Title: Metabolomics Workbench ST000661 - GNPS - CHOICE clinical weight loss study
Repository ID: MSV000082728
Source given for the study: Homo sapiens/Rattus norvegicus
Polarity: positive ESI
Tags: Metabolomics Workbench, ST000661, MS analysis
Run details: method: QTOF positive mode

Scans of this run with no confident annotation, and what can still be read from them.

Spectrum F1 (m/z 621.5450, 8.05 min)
621.5454:100 = C39H73O5+ (precursor)
603.5361:80 = C39H71O4+
339.2896:75 = C21H39O3+
603.5854:54
262.2535:20
263.2561:18
341.3051:10 = C21H41O3+
265.2531:9 = C18H33O+
585.5765:7
337.2732:6 = C21H37O3+
529.4977:3 = C36H65O2+
247.2422:3
280.2636:3
264.2681:3
281.2671:2
573.5778:2
135.1175:2
250.2522:2
121.1021:2
Result: Best ion formula, uncertain: C39H73O5+.

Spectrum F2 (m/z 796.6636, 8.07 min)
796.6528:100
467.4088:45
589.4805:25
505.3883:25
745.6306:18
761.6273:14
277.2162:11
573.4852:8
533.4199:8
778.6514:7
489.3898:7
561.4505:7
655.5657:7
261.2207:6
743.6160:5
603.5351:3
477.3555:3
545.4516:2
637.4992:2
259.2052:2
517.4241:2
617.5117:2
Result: Best ion formula, uncertain: C47H90NO8+. A better scan would help confirm this.

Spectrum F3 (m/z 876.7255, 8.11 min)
876.7255:100 = C53H98NO8+ (precursor)
613.4817:25
841.6900:24 = C53H93O7+
717.5674:20 = C44H77O7+
547.4719:20 = C35H63O4+
561.4509:13 = C35H61O5+
823.6766:7
489.3569:5 = C30H49O5+
858.7078:3
277.2178:3 = C18H29O2+
727.5868:2
587.4684:2 = C37H63O5+
549.4869:1 = C35H65O4+
741.6006:1
615.4955:1
758.6359:1
543.3690:1
735.6252:1
491.3726:1 = C30H51O5+
559.4348:1 = C35H59O5+
337.2758:1
585.4794:1
Result: Best ion formula, uncertain: C53H98NO8+.

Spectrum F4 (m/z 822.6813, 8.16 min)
822.6803:100 = C49H92NO8+ (precursor)
549.4153:34 = C33H57O6+
605.4762:33 = C37H65O6+
493.4245:23 = C31H57O4+
495.4413:22 = C31H59O4+
293.2127:17 = C18H29O3+
787.6420:14 = C49H87O7+
577.4462:14 = C35H61O6+
615.4983:13
771.6484:12
505.3878:9 = C31H53O5+
805.6572:9 = C49H89O8+
184.0749:8
521.3846:5 = C31H53O6+
804.6669:4
599.4999:4
277.2161:4 = C18H29O2+
769.6364:4 = C49H85O6+
531.4058:4
815.6993:3
633.5032:3
489.3900:3
Result: Best ion formula, uncertain: C49H92NO8+.

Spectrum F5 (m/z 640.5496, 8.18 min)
640.5507:100 = C38H74NO6+ (precursor)
605.5403:74 = C38H71NO4+•
535.4736:28 = C34H63O4+
381.2990:24 = C23H41O4+
341.2696:16 = C20H37O4+
563.5014:14 = C36H67O4+
622.6125:13
367.2842:11 = C22H39O4+
339.2876:10
383.3202:9
355.2839:9 = C21H39O4+
409.3299:9 = C25H45O4+
369.3011:8 = C22H41O4+
395.3164:8 = C24H43O4+
341.2991:7
342.3086:7
623.5532:5
338.2791:5
353.2676:5 = C21H37O4+
340.2935:5
343.3049:4
604.5228:3
Result: Best ion formula, uncertain: C38H74NO6+.

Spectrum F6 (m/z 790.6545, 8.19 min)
790.6555:100 = C48H88NO7+ (precursor)
491.3733:55 = C30H51O5+
493.3895:52 = C30H53O5+
601.5191:42 = C39H69O4+
517.3878:13 = C32H53O5+
773.6277:9 = C48H85O7+
575.5025:5 = C37H67O4+
605.5501:5 = C39H73O4+
755.6195:2
263.2376:2
155.1073:1
788.1533:1
265.2527:1
184.0729:1
Result: Best ion formula, uncertain: C48H88NO7+.

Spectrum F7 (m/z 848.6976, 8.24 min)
848.6958:100 = C51H94NO8+ (precursor)
519.4402:40 = C33H59O4+
797.6651:35
613.4811:31
813.6584:30 = C51H89O7+
631.4919:28 = C39H67O6+
521.4556:22 = C33H61O4+
549.4135:18 = C33H57O6+
533.4194:18 = C33H57O5+
293.2115:12 = C18H29O3+
597.4854:11
795.6492:11 = C51H87O6+
830.6860:8 = C51H92NO7+
575.4288:7 = C35H59O6+
603.4620:7 = C37H63O6+
831.6726:7 = C51H91O8+
517.4247:6 = C33H57O4+
577.4460:6 = C35H61O6+
277.2163:6 = C18H29O2+
605.4748:5
673.5398:3 = C42H73O6+
261.2215:3 = C18H29O+
Result: Best ion formula, uncertain: C51H94NO8+.

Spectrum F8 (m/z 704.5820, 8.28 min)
407.3162:100 = C25H43O4+
599.5030:77 = C39H67O4+
704.5823:49 = C43H78NO6+ (precursor)
687.5555:30 = C43H75O6+
409.3314:12 = C25H45O4+
405.2999:9 = C25H41O4+
263.2375:7 = C18H31O+
261.2217:3
669.5455:3
245.2263:2
702.3494:2
Result: C43H78NO6+; most likely C43H74O6 as [M+NH4]+. No structure assigned.

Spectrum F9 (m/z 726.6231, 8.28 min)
577.5176:100 = C37H69O4+
726.6213:72 = C43H84NO7+ (precursor)
409.3321:17 = C25H45O4+
453.3585:16 = C27H49O5+
339.2901:6 = C21H39O3+
313.2735:5 = C19H37O3+
551.4984:4
381.2986:3
435.3463:3
549.5034:3
Result: Best ion formula, uncertain: C43H84NO7+.

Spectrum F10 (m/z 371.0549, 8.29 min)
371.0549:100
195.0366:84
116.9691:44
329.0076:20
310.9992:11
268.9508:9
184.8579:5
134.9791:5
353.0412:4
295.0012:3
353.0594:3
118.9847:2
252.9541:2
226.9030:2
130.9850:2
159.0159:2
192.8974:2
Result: Reads as metal adduct ion.

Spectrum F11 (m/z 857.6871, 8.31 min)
857.6843:100 = C53H93O8+ (precursor)
629.4765:26 = C39H65O6+
577.4443:15 = C35H61O6+
547.4728:13 = C35H63O4+
839.6743:9 = C53H91O7+
293.2107:5 = C18H29O3+
601.4475:2 = C37H61O6+
739.5440:1
603.4637:1 = C37H63O6+
785.5514:1
631.4899:1
575.4344:1 = C35H59O6+
840.6782:1
335.2181:1
822.6753:1
611.4641:1
605.4821:1
545.4565:1
560.4538:1
Result: Best ion formula, uncertain: C53H93O8+. This ion alone may not settle the call.

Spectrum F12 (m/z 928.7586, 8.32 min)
928.7565:100 = C57H102NO8+ (precursor)
893.7226:30 = C57H97O7+
613.4816:26 = C39H65O5+
599.5028:15 = C39H67O4+
875.7112:10 = C57H95O6+
769.5963:10 = C48H81O7+
910.7415:6
793.6289:4
491.3719:4 = C30H51O5+
911.7311:4 = C57H99O8+
531.4033:4 = C33H55O5+
489.3561:2 = C30H49O5+
277.2155:2 = C18H29O2+
779.6147:2
631.4908:2 = C39H67O6+
615.4971:2 = C39H67O5+
601.5187:2 = C39H69O4+
611.4661:2 = C39H63O5+
811.6436:2 = C51H87O7+
771.6124:2 = C48H83O7+
595.4694:1
753.6049:1 = C48H81O6+
Result: Best ion formula, uncertain: C57H102NO8+.

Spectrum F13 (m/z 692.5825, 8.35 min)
692.5814:100 = C42H78NO6+ (precursor)
395.3163:46 = C24H43O4+
587.5017:46 = C38H67O4+
407.3156:41 = C25H43O4+
393.3003:14 = C24H41O4+
601.5168:10 = C39H69O4+
675.5562:8 = C42H75O6+
409.3315:3 = C25H45O4+
263.2365:3 = C18H31O+
379.2845:3 = C23H39O4+
657.5607:3
615.5356:2 = C40H71O4+
573.4857:2 = C37H65O4+
421.3308:2
245.2265:1
251.2384:1
397.3317:1
559.4681:1
95.0875:1
405.3008:1
Result: Best ion formula, uncertain: C42H78NO6+.

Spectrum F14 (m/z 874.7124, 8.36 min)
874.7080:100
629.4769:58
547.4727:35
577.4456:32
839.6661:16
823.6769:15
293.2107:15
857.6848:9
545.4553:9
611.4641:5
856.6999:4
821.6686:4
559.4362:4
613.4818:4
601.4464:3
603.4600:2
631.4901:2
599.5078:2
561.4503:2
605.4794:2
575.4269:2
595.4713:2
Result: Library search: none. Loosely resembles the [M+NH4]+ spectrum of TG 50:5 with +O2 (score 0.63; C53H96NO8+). No confident formula.

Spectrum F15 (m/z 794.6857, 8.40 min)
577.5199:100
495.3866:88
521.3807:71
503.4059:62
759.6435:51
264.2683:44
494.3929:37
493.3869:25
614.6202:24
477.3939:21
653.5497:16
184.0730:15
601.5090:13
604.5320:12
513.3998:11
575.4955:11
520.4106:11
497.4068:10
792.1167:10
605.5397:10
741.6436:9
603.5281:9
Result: Ion formula C48H92NO7+; adduct and structure open. A better scan would help confirm this.

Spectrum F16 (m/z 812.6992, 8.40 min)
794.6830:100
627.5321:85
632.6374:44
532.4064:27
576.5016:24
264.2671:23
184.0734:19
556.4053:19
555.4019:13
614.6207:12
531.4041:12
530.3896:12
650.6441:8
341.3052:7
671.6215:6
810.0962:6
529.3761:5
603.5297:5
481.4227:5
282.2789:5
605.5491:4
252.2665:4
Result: Ion formula C48H94NO8+; adduct and structure open. A better scan would help confirm this.

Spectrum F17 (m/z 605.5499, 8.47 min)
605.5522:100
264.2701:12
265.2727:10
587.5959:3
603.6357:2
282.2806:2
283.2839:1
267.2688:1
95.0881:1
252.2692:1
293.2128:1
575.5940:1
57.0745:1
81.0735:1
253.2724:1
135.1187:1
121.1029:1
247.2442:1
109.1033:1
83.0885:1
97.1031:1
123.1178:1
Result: Best ion formula, uncertain: C39H73O4+. This ion alone may not settle the call.

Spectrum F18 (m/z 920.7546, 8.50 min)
920.7525:100 = C55H102NO9+ (precursor)
575.5033:37 = C37H67O4+
613.4821:27
869.7222:17
589.4820:14 = C37H65O5+
745.5956:12 = C46H81O7+
491.3737:6 = C30H51O5+
629.4775:5
467.3728:5 = C28H51O5+
851.7100:4
489.3576:4 = C30H49O5+
885.7171:3 = C55H97O8+
277.2165:3 = C18H29O2+
605.4777:3 = C37H65O6+
647.4860:3 = C39H67O7+
755.6176:3
529.3884:2
505.3885:2 = C31H53O5+
313.2744:1 = C19H37O3+
621.4696:1
867.7081:1 = C55H95O7+
577.5159:1
Result: Best ion formula, uncertain: C55H102NO9+.

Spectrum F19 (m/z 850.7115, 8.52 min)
850.7094:100 = C51H96NO8+ (precursor)
521.4557:70 = C33H61O4+
605.4766:36 = C37H65O6+
615.4979:36
577.4456:34 = C35H61O6+
799.6794:34
815.6732:32 = C51H91O7+
533.4190:27 = C33H57O5+
523.4711:20 = C33H63O4+
293.2112:14 = C18H29O3+
797.6617:13
599.5018:12
832.7003:12 = C51H94NO7+
277.2161:12 = C18H29O2+
587.4676:10
559.4332:10
517.4247:8 = C33H57O4+
833.6849:8 = C51H93O8+
561.4487:7
589.4795:7
261.2215:6 = C18H29O+
781.6670:5
Result: C51H96NO8+; most likely C51H92O8 as [M+NH4]+. No structure assigned.

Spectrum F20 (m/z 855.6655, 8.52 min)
855.6672:100 = C51H92NaO8+ (precursor)
837.6547:12 = C51H90NaO7+
767.5795:11 = C46H80NaO7+
715.5449:4
686.5460:2
521.4544:2
838.6597:2
602.4470:2
685.5390:1
543.4407:1
795.6064:1
627.4585:1 = C37H64NaO6+
573.4103:1 = C33H58NaO6+
599.4293:1 = C35H60NaO6+
714.6357:1
523.4670:1
405.2979:1 = C23H42NaO4+
547.4731:1
755.5743:1
737.5576:1
637.4813:1 = C39H66NaO5+
335.2177:1
Result: Best ion formula, uncertain: C51H92NaO8+.

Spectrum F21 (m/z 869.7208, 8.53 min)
869.7213:100 = C55H97O7+ (precursor)
613.4813:37 = C39H65O5+
575.5021:21 = C37H67O4+
589.4830:16 = C37H65O5+
851.7104:15 = C55H95O6+
755.6215:6 = C48H83O6+
277.2165:4 = C18H29O2+
745.5985:3 = C46H81O7+
587.4640:3
595.4730:2 = C39H63O4+
615.4977:2 = C39H67O5+
769.6310:1
499.3811:1
489.3587:1
313.2731:1
539.4470:1
573.4891:1
577.5179:1
557.4573:1
351.2533:1
Result: Best ion formula, uncertain: C55H97O7+.

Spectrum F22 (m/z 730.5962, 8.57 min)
730.5966:100 = C45H80NO6+ (precursor)
409.3310:29 = C25H45O4+
625.5150:11
383.3159:10 = C23H43O4+
431.3163:7 = C27H43O4+
713.5756:7 = C45H77O6+
287.2356:4
712.6932:4
630.6203:3 = C42H80NO2+
203.1772:3
269.2255:3 = C20H29+
457.3288:2
265.2503:2
313.2553:2
362.3485:2
339.2858:1
597.4951:1
145.0867:1 = C7H13O3+
547.4709:1 = C35H63O4+
433.3279:1
728.2762:1
262.2527:1 = C18H32N+
Result: Best ion formula, uncertain: C45H80NO6+.
